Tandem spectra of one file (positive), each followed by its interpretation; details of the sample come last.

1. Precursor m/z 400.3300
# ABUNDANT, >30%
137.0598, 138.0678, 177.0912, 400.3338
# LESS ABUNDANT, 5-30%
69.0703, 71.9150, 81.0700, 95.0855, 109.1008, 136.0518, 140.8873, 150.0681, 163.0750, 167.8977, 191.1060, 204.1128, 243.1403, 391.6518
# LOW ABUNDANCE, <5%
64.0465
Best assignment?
Fragments with one fitting formula: 109.1008 C8H13+, 95.0855 C7H11+, 81.0700 C6H9+, 69.0703 C5H9+. RT 8.2 min.

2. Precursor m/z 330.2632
# ABUNDANT, >30%
76.0396 [C2H6NO2+]
# LESS ABUNDANT, 5-30%
81.0700 [C6H9+], 83.0858 [C6H11+], 87.8773, 93.0703 [C7H9+], 97.1013 [C7H13+], 121.1008 [C9H13+], 123.1171 [C9H15+], 312.2530 [C18H34NO3+ (loss of H2O)]
What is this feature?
C18H36NO4+; most likely C18H35NO4 as [M+H]+. No structure assigned. Class: Carboxylic acids and derivatives. (p = 0.98). RT 6.4 min.
Structure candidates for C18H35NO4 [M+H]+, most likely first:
- 3-hydroxyhexadecanoyl glycine, CCCCCCCCCCCCCC(O)CC(=O)NCC(=O)O: 0.22
- O=C(O)CNC(=O)CCCCCCCCCCCCCCCO (in silico): 0.07
- other: 0.71

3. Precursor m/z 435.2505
# ABUNDANT, >30%
98.9842 [H4O4P+], 136.9998 [C3H6O4P+], 155.0103 [C3H8O5P+], 299.2580 [C18H35O3+ (loss of C3H5O4P)], 435.2520 [precursor]
# LESS ABUNDANT, 5-30%
57.0340 [C3H5O+], 57.0704 [C4H9+], 67.0546 [C5H7+], 69.0702 [C5H9+], 71.0856 [C5H11+], 81.0701 [C6H9+], 83.0788, 83.0856 [C6H11+], 85.1015 [C6H13+], 89.0916, 95.0854 [C7H11+], 193.0265 [C6H10O5P+], 211.0371 [C6H12O6P+]
# LOW ABUNDANCE, <5%
67.9452
What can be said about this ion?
Tentatively the lipid LPG 15:0 (C21H43O9P, [M+H-2H2O]+). (p = 0.63). RT 5.9 min.

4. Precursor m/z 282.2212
# ABUNDANT, >30%
282.2215 [precursor]
# LESS ABUNDANT, 5-30%
134.0963 [C9H12N+ (loss of C11H16)]
# LOW ABUNDANCE, <5%
73.8937, 83.0861 [C6H11+ (loss of C14H17N)]
Best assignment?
C20H28N+; most likely C20H27N as [M+H]+. No structure assigned. (p = 0.86). RT 8.2 min.

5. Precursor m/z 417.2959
# ABUNDANT, >30%
106.0498 [C3H8NO3+], 145.0610 [C5H9N2O3+]
# LESS ABUNDANT, 5-30%
58.9106, 60.0450 [C2H6NO+], 67.9940, 91.8999, 91.9137, 95.0857 [C7H11+], 109.1020 [C8H13+], 184.8810, 187.0717 [C7H11N2O4+], 197.1669, 266.2472 [C17H32NO+ (loss of C4H9NO5)], 274.0675, 284.2600, 312.2532 [C18H34NO3+ (loss of C3H7NO3)], 399.2837 [C21H39N2O5+ (loss of H2O)]
What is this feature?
C21H41N2O6+; most likely C21H40N2O6 as [M+H]+. No structure assigned. Class: Carboxylic acids and derivatives. A better scan would help confirm this. (p = 0.88). RT 6.0 min.
Structure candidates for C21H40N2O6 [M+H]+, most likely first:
- CCCCCCCCCCCCCC(O)CC(=O)NCC(=O)NC(CO)C(=O)O (in silico): 0.12
- CC(C)CCCCCCCCCCC(O)CC(=O)NCC(=O)NC(CO)C(=O)O (in silico): 0.05
- other: 0.83

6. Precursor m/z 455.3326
# ABUNDANT, >30%
115.0366 [C3H8NaO3+], 455.3341 [precursor]
# LOW ABUNDANCE, <5%
91.9119, 228.8997, 311.8942
What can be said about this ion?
Composition C24H48NaO6+; not identified further. A better scan would help confirm this. (p = 0.93). RT 7.0 min.

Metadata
Source: Mus musculus
Instrument: Q Exactive
Preparation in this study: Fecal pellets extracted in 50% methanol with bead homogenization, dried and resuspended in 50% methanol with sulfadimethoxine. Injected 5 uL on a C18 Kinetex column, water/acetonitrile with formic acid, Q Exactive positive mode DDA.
Social defeat: SD
Time: day 48
Method: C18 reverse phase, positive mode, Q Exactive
Setting: normal light:dark cycle
Treatment: vehicle (borate-buffered saline)
Strain: C57BL/6N
Material: feces
Latitude and longitude as deposited: 40.10 N, 107.25 W
Dataset: ONR Primary - Stool
